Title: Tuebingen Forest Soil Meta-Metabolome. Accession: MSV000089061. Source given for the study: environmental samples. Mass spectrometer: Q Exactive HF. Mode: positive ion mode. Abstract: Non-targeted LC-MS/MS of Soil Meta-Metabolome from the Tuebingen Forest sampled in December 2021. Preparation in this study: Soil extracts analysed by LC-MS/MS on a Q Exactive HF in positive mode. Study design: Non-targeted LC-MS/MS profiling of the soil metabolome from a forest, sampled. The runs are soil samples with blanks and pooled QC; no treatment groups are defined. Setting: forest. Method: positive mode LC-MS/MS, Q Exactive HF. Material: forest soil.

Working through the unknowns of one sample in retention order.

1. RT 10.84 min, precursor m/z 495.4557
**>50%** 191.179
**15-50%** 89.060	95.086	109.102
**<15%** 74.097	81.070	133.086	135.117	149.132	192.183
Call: Fragments with one fitting formula: 109.102 C8H13+, 95.086 C7H11+, 89.060 C4H9O2+, 81.070 C6H9+, 74.097 C4H12N+. Formula: undetermined. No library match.

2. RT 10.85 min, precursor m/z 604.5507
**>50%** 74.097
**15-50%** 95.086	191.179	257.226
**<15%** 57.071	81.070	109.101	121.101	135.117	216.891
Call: Ranked ion formulas (unconfirmed): C35H74NO6+, score 0.71. Assuming C35H74NO6+: peaks explained: 257.226 C19H29+, 191.179 C14H23+, 109.101 C8H13+, 95.086 C7H11+, 81.070 C6H9+, 57.071 C4H9+. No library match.

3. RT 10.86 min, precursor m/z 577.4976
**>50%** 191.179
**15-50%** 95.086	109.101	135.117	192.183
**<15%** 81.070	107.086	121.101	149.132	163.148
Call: Tentative composition C40H65O2+.
Annotated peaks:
- 81.070 = C6H9+
- 95.086 = C7H11+
- 107.086 = C8H11+
- 109.101 = C8H13+
- 149.132 = C11H17+
- 163.148 = C12H19+
- 191.179 = C14H23+
